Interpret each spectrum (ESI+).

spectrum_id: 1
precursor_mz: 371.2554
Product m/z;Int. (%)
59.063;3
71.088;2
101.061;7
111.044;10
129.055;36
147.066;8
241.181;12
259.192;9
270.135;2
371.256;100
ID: Best ion formula, uncertain: C19H40KO4+. This ion alone may not settle the call. Observed at 2.2 min.

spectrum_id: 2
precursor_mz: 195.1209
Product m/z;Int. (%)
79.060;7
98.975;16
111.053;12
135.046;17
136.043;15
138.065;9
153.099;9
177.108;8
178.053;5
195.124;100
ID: Best ion formula, uncertain: C11H16NO2+. What was isolated is the M+1 isotope of that ion. Observed at 2.1 min.

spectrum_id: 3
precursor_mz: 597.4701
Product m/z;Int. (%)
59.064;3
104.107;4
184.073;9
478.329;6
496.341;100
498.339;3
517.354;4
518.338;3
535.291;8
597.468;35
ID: Best ion formula, uncertain: C30H65N2O9+. This ion alone may not settle the call. Some main peaks are unassigned, so the spectrum may be mixed. Observed at 1.5 min.

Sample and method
Organism: Homo sapiens
Study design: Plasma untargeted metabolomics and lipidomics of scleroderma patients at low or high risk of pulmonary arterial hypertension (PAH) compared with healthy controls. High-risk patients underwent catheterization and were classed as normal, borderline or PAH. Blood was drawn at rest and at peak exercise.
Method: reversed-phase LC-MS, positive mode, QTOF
Material: plasma
Clinical group: healthy control
Treatment: peak exercise
Dataset: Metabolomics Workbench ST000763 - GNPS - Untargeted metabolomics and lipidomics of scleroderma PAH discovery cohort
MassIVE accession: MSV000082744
